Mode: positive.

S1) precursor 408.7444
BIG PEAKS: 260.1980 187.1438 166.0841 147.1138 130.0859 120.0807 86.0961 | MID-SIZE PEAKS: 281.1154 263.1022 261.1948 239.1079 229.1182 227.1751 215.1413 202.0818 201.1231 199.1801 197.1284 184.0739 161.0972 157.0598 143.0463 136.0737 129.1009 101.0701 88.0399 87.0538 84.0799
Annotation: Small ions: 157.0598 C6H9N2O3+, 130.0859 C6H12NO2+, 120.0807 C8H10N+, 101.0701 C4H9N2O+, 86.0961 C5H12N+, 84.0799 C5H10N+. tR 3.2 min.

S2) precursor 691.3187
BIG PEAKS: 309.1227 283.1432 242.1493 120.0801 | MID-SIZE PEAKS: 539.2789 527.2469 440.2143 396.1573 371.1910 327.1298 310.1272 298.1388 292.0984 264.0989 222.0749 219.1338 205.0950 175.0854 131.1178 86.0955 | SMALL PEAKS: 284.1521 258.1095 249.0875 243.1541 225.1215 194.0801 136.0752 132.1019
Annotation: Ion formula probably C33H47N4O12+. This scan alone may not settle the call. tR 3.2 min.
Fragment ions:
  396.1573 C23H24O6+•
  327.1298 C13H19N4O6+
  309.1227 C18H17N2O3+
  298.1388 C13H20N3O5+
  292.0984 C6H18N3O10+
  283.1432 C17H19N2O2+
  249.0875 C12H13N2O4+
  242.1493 C11H20N3O3+
  225.1215 C11H17N2O3+
  222.0749 C11H12NO4+
  219.1338 C9H19N2O4+
  194.0801 C10H12NO3+
  175.0854 C10H11N2O+
  136.0752 C8H10NO+
  132.1019 C6H14NO2+
  131.1178 C6H15N2O+
  120.0801 C8H10N+
  86.0955 C5H12N+

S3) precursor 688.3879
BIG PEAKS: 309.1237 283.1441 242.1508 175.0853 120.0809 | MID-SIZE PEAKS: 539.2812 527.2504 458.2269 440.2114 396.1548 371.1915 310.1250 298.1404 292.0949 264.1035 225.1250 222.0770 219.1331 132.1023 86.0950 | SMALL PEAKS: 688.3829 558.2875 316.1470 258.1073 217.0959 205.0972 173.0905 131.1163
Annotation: Ion formula probably C30H54N7O11+. tR 3.2 min.
Fragment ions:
  688.3829 precursor
  527.2504 C27H35N4O7+
  458.2269 C21H34N2O9+•
  309.1237 C18H17N2O3+
  298.1404 C14H16N7O+
  292.0949 C18H14NO3+
  283.1441 C17H19N2O2+
  258.1073 C10H16N3O5+
  225.1250 C14H15N3+•
  222.0770 C12H8N5+
  219.1331 C9H19N2O4+
  217.0959 C12H13N2O2+
  205.0972 C11H13N2O2+
  175.0853 C10H11N2O+
  132.1023 C6H14NO2+
  120.0809 C8H10N+

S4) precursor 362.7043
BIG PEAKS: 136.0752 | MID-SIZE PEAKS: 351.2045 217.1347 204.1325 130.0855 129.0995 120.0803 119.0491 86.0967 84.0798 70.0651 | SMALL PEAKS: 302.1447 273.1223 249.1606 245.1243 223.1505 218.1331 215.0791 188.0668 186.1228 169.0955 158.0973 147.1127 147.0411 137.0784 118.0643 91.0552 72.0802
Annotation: Small ions: 147.1127 C6H15N2O2+, 136.0752 C8H10NO+, 120.0803 C8H10N+, 86.0967 C5H12N+, 84.0798 C5H10N+, 70.0651 C4H8N+. tR 3.3 min.

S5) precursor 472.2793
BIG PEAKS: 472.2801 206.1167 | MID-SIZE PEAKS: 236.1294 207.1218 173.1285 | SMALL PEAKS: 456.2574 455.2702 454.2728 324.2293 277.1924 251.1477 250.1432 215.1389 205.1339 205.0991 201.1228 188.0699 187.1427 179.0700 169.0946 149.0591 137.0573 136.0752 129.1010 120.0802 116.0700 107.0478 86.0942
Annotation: C26H38N3O5+; most likely C26H37N3O5 as [M+H]+. No structure assigned. Likely class: Phenols. tR 3.3 min.
Fragment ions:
  472.2801 precursor
  250.1432 C14H20NO3+
  236.1294 C16H16N2+•
  215.1389 C10H19N2O3+
  206.1167 C12H16NO2+
  201.1228 C9H17N2O3+
  188.0699 C11H10NO2+
  179.0700 C10H11O3+
  173.1285 C8H17N2O2+
  149.0591 C9H9O2+
  136.0752 C8H10NO+
  129.1010 C6H13N2O+
  120.0802 C8H10N+
Candidates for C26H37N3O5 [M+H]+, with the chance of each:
  COc1cc(CCC(=O)NCCCCNCCCNC(=O)CCc2ccc(O)cc2)ccc1O (in silico): 0.17
  COc1cc(CCC(=O)NCCCCNCCCNC(=O)CCc2cccc(O)c2)ccc1O (in silico): 0.03
  none of these: 0.80

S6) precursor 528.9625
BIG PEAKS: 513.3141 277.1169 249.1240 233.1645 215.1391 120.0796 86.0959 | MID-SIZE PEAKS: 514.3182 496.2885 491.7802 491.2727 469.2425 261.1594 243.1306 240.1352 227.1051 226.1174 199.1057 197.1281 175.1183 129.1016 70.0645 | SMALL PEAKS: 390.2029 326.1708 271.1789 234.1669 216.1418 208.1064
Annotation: Small ions: 120.0796 C8H10N+, 86.0959 C5H12N+, 70.0645 C4H8N+. tR 3.3 min.

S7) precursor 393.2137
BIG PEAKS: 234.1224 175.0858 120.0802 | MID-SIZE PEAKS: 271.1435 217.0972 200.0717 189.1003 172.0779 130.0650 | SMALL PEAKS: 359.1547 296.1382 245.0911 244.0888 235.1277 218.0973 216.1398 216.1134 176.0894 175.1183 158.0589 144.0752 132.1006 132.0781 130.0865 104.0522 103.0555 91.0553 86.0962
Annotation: Tentatively Asn-Phe-Leu, CC(C)CC(NC(=O)C(Cc1ccccc1)NC(=O)C(N)CC(N)=O)C(=O)O or a related isomer (C19H28N4O5, [M+H]+). Likely class: Polypeptides. tR 3.4 min.
Fragment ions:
  296.1382 C17H18N3O2+
  271.1435 C16H19N2O2+
  245.0911 C13H13N2O3+
  234.1224 C12H16N3O2+
  217.0972 C12H13N2O2+
  216.1134 C12H14N3O+
  175.1183 C6H15N4O2+
  175.0858 C10H11N2O+
  158.0589 C10H8NO+
  132.1006 C6H14NO2+
  130.0865 C6H12NO2+
  130.0650 C9H8N+
  120.0802 C8H10N+
  86.0962 C5H12N+
Candidates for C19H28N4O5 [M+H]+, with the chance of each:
  Asn-Phe-Leu, CC(C)CC(NC(=O)C(Cc1ccccc1)NC(=O)C(N)CC(N)=O)C(=O)O: 0.32
  Asn-Phe-Ile, CCC(C)C(NC(=O)C(Cc1ccccc1)NC(=O)C(N)CC(N)=O)C(=O)O: 0.09
  none of these: 0.59

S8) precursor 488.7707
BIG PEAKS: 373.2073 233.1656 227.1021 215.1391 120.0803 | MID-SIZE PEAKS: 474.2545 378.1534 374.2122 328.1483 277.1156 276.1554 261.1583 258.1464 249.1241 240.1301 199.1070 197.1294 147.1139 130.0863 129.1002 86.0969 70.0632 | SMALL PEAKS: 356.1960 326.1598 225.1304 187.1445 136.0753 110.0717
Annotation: Small ions: 136.0753 C8H10NO+, 130.0863 C6H12NO2+, 120.0803 C8H10N+, 86.0969 C5H12N+. tR 3.4 min.

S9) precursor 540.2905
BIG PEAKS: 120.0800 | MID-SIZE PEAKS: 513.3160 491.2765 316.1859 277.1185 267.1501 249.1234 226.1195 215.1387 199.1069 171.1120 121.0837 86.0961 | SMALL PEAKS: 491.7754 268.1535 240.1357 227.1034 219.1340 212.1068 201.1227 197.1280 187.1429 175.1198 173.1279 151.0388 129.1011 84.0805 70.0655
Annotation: Small ions: 120.0800 C8H10N+, 86.0961 C5H12N+, 70.0655 C4H8N+. tR 3.4 min.

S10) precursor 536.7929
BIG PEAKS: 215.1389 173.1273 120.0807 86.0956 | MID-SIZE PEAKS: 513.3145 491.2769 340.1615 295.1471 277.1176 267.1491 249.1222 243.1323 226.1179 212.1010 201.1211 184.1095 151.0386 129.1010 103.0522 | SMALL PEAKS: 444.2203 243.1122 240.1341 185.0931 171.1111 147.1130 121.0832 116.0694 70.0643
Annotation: Small ions: 120.0807 C8H10N+, 116.0694 C5H10NO2+, 86.0956 C5H12N+, 70.0643 C4H8N+. tR 3.4 min.

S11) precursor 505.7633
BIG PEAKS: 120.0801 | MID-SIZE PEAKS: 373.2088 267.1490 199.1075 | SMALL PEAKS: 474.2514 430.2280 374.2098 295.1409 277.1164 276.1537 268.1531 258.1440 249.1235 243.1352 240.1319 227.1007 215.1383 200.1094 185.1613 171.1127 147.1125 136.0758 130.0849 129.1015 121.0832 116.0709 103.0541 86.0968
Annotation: Small ions: 147.1125 C6H15N2O2+, 120.0801 C8H10N+, 86.0968 C5H12N+. tR 3.4 min.

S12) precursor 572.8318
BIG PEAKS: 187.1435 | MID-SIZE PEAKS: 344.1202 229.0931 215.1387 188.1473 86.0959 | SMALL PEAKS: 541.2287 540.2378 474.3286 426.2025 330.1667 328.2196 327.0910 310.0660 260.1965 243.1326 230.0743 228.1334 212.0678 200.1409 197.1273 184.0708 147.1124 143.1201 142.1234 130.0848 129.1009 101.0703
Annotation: Small ions: 147.1124 C6H15N2O2+, 101.0703 C4H9N2O+, 86.0959 C5H12N+. tR 3.4 min.

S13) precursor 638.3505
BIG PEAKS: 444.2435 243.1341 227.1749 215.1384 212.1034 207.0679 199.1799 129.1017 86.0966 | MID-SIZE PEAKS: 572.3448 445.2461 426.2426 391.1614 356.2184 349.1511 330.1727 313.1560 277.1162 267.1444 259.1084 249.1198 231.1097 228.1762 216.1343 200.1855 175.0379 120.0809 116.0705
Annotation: C29H48N7O9+; most likely C29H47N7O9 as [M+H]+. No structure assigned. This scan alone may not settle the call. tR 3.5 min.
Fragment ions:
  444.2435 C19H34N5O7+
  330.1727 C8H24N7O7+
  313.1560 C21H19N3+•
  259.1084 C17H13N3+•
  227.1749 C12H23N2O2+
  216.1343 C9H18N3O3+
  215.1384 C10H19N2O3+
  207.0679 C14H9NO+•
  199.1799 C11H23N2O+
  175.0379 C10H7O3+
  129.1017 C6H13N2O+
  120.0809 C8H10N+
  116.0705 C5H10NO2+
  86.0966 C5H12N+
Candidates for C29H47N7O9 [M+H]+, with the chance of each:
  CCC(C)C(NC(=O)C1CCCN1C(=O)CNC(=O)C(NC(=O)C1CCCN1C(=O)C1CCCN1C(=O)CN)C(C)O)C(=O)O (in silico): 0.06
  CC(C)CC(NC(=O)C1CCCN1C(=O)CNC(=O)C(NC(=O)C1CCCN1C(=O)C1CCCN1C(=O)CN)C(C)O)C(=O)O (in silico): 0.04
  none of these: 0.90

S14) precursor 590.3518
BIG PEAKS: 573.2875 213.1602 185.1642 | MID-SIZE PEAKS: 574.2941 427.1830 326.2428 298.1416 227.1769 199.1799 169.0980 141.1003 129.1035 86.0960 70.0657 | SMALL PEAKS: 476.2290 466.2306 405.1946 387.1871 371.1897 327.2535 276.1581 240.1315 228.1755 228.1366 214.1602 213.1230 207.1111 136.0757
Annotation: Ion formula probably C30H48N5O7+. This scan alone may not settle the call. tR 3.5 min.
Fragment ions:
  466.2306 C21H32N5O7+
  387.1871 C16H27N4O7+
  371.1897 C16H27N4O6+
  326.2428 C17H32N3O3+
  276.1581 C16H22NO3+
  213.1602 C11H21N2O2+
  213.1230 C10H17N2O3+
  199.1799 C11H23N2O+
  185.1642 C10H21N2O+
  136.0757 C8H10NO+
  86.0960 C5H12N+
  70.0657 C4H8N+
Candidates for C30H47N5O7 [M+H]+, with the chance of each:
  CC(C)CC(N)C(=O)NC(C(=O)NC(C(=O)NC(Cc1ccc(O)cc1)C(=O)N1CCCC1C(=O)O)C(C)C)C(C)C: 0.34
  none of these: 0.66

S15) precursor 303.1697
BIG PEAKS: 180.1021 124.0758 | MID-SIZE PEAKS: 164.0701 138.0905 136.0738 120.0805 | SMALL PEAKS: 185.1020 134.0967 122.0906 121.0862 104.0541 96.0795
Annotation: Ion formula probably C17H23N2O3+. tR 3.5 min.
Fragment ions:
  180.1021 C10H14NO2+
  164.0701 C9H10NO2+
  138.0905 C8H12NO+
  134.0967 C9H12N+
  124.0758 C7H10NO+
  120.0805 C8H10N+
  96.0795 C6H10N+

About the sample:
Organism or sample type: Acinonyx jubatus
Instrument: maXis
Study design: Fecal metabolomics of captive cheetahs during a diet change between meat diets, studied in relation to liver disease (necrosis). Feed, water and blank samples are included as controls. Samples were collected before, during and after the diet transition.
Sample: method: C18 positive ESI maXis; time: DAY 181; health: healthy; material: feces
Data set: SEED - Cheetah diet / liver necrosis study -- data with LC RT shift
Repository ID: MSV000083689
